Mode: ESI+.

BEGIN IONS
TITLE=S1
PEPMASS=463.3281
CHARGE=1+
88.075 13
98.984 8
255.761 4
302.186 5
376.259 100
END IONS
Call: Formula candidates: C25H43N4O4+ 0.22. Small ions: 88.075 C4H10NO+. RT = 858 s

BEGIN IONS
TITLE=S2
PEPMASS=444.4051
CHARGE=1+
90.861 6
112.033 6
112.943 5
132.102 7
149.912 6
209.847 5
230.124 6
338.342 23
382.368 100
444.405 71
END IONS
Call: Composition C26H54NO4+; not identified further. A better scan would help confirm this. RT = 869 s

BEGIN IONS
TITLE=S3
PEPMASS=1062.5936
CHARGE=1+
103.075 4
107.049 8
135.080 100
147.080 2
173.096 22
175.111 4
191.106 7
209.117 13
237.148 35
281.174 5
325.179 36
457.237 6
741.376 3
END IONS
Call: Small ions: 135.080 C9H11O+, 107.049 C7H7O+. RT = 929 s

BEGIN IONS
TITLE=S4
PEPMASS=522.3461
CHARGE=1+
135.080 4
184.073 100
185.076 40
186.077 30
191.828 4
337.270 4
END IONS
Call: Likely the lipid LPC 18:2 (C26H50NO7P, [M+H]+). What was isolated is the M+2 isotope of that ion. Confidence 0.70. RT = 894 s

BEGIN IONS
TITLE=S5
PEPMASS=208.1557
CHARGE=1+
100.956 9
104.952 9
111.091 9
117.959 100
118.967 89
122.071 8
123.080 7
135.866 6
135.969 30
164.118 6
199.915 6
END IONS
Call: Likely inorganic or metal-containing ion. Confidence 0.80. RT = 993 s

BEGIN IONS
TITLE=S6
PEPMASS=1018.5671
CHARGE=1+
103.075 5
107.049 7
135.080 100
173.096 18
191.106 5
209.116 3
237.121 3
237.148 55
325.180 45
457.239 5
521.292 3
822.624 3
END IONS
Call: Small ions: 135.080 C9H11O+, 107.049 C7H7O+. RT = 930 s

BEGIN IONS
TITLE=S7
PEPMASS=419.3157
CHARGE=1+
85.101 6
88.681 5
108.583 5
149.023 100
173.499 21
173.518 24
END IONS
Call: Ion C26H43O4+, likely [M+H]+ of C26H42O4; structure open. Likely class: Benzene and substituted derivatives. A better scan would help confirm this. Confidence 0.89. RT = 780 s.
Chance of each structure for C26H42O4 [M+H]+: Diisononyl phthalate, CC(C)CCCCCCOC(=O)c1ccccc1C(=O)OCCCCCCC(C)C: 0.30; Dinonyl phthalate, CCCCCCCCCOC(=O)c1ccccc1C(=O)OCCCCCCCCC: 0.05; Octyl decyl phthalate, CCCCCCCCCCOC(=O)c1ccccc1C(=O)OCCCCCCCC: 0.04; other: 0.61

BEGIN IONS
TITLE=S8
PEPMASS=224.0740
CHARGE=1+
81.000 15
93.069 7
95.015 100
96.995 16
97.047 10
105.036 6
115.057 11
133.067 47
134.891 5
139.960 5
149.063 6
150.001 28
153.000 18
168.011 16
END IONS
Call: Composition C11H14NO2S+; not identified further. A better scan would help confirm this. Confidence 0.96. RT = 785 s.
Chance of each structure for C11H13NO2S [M+H]+: 2-butyl-1-oxo-1,2-benzothiazol-3-one, CCCCN1C(=O)c2ccccc2S1=O: 0.23; 2-tert-butyl-1-oxo-1,2-benzothiazol-3-one, CC(C)(C)N1C(=O)c2ccccc2S1=O: 0.05; other: 0.72

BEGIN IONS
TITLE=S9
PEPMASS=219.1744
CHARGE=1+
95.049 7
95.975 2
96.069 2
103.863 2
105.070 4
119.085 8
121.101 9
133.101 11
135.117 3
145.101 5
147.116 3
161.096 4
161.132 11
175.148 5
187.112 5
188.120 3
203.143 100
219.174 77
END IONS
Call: [M+H-H2O]+ of C15H24O2; best candidate, uncertain: 3,5-Di-tert-butyl-4-hydroxybenzyl alcohol, CC(C)(C)c1cc(CO)cc(C(C)(C)C)c1O. Confidence 0.65. RT = 884 s.
Chance of each structure for C15H24O2 [M+H-H2O]+: 3,5-Di-tert-butyl-4-hydroxybenzyl alcohol, CC(C)(C)c1cc(CO)cc(C(C)(C)C)c1O: 0.65; 2,6-di-tert-butyl-4-methoxyphenol, COc1cc(C(C)(C)C)c(O)c(C(C)(C)C)c1: 0.03; other: 0.32

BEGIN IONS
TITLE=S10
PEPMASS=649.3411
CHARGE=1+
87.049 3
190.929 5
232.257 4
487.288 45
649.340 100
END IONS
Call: Ion formula probably C29H54NaO14+. RT = 836 s

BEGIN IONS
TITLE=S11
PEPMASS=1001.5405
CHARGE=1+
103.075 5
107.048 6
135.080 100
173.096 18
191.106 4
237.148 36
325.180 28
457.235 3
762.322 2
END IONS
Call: Small ions: 135.080 C9H11O+, 107.048 C7H7O+, 103.075 C5H11O2+. RT = 930 s

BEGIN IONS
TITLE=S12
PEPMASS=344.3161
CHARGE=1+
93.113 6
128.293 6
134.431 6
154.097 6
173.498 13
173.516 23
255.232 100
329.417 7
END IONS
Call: Composition C20H42NO3+; not identified further. Confidence 0.98. RT = 842 s

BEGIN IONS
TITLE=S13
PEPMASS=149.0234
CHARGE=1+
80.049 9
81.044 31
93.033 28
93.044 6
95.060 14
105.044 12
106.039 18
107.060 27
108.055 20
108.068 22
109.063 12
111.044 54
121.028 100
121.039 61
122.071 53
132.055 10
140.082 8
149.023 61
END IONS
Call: Composition C8H5O3+; not identified further. Much of the strong signal is not assigned to this ion. RT = 994 s

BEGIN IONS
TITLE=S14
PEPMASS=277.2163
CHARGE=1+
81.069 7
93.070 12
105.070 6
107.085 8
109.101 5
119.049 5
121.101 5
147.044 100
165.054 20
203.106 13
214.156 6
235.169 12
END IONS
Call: Composition C18H29O2+; not identified further. RT = 902 s

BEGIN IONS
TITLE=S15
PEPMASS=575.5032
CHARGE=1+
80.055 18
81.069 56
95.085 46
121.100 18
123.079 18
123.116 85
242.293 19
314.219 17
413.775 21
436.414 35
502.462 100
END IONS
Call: Ion formula probably C37H67O4+. RT = 953 s

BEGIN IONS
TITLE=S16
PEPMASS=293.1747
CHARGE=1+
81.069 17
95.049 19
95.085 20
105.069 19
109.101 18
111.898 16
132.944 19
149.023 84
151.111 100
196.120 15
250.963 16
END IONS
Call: Ion C17H25O4+, likely [M+H]+ of C17H24O4; structure open. Confidence 0.76. RT = 905 s

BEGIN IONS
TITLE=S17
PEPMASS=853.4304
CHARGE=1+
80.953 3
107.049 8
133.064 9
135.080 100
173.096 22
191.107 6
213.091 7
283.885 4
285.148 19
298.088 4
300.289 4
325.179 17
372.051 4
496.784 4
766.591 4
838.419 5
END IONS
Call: Ion formula probably C54H61O9+. Confidence 0.64. RT = 956 s.
Chance of each structure for C54H60O9 [M+H]+: CC1(C)c2ccc(cc2)OCC(O)COc2ccc(cc2)C(C)(C)c2ccc(cc2)OCC(O)COc2ccc(cc2)C(C)(C)c2ccc(cc2)OCC(O)COc2ccc1cc2: 0.21; C=C(C)c1ccc(OCC(O)COc2ccc(C(C)(C)c3ccc(OCC(O)COc4ccc(C(C)(C)c5ccc(OCC(O)COc6ccccc6)cc5)cc4)cc3)cc2)cc1 (in silico): 0.05; CC(C)(c1ccc(O)cc1)c1ccc(OCC(O)COc2ccc(C(C)(C)c3ccc(OCC(O)COc4ccc(C(C)(C)c5ccc(OCC6CO6)cc5)cc4)cc3)cc2)cc1 (in silico): 0.04; other: 0.70

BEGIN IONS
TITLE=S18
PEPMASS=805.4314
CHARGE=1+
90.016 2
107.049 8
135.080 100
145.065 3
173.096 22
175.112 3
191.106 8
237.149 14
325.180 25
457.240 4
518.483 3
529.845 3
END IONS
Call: Small ions: 135.080 C9H11O+, 107.049 C7H7O+. RT = 928 s

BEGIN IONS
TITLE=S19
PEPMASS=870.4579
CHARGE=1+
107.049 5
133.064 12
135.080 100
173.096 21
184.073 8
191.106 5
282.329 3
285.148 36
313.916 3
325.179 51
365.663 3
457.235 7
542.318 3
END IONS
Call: Ion C54H64NO9+, likely [M+NH4]+ of C54H60O9; structure open. Likely class: Benzene and substituted derivatives. Confidence 0.80. RT = 956 s.
Chance of each structure for C54H60O9 [M+NH4]+: CC1(C)c2ccc(cc2)OCC(O)COc2ccc(cc2)C(C)(C)c2ccc(cc2)OCC(O)COc2ccc(cc2)C(C)(C)c2ccc(cc2)OCC(O)COc2ccc1cc2: 0.16; CC(C)(c1ccc(O)cc1)c1ccc(OCC(O)COc2ccc(C(C)(C)c3ccc(OCC(O)COc4ccc(C(C)(C)c5ccc(OCC6CO6)cc5)cc4)cc3)cc2)cc1 (in silico): 0.06; C=C(C)c1ccccc1OCC(O)COc1ccc(C(C)(C)c2ccc(OCC(O)COc3ccc(C(C)(C)c4ccc(OCC(O)COc5ccccc5)cc4)cc3)cc2)cc1 (in silico): 0.03; other: 0.75

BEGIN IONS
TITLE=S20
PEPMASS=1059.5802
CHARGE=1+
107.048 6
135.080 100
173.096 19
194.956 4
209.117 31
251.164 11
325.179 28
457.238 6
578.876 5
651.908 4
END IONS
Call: Small ions: 135.080 C9H11O+, 107.048 C7H7O+. RT = 977 s

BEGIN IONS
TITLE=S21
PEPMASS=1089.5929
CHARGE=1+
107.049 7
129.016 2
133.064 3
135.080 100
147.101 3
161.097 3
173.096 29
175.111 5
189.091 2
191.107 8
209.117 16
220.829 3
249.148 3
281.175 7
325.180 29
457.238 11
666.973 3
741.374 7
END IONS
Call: Small ions: 135.080 C9H11O+, 107.049 C7H7O+. RT = 924 s

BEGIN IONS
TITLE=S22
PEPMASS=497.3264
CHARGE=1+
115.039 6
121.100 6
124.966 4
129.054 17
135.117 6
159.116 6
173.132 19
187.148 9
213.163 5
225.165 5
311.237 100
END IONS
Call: Composition C31H45O5+; not identified further. RT = 911 s

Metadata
Species: Sorghum bicolor
Acquired on: Orbitrap Fusion
This injection: material: root; method: HSS T3 reversed-phase LC, positive ESI, Orbitrap Fusion; strain: accession PI29
Project: Sorghum Root Metabolomics
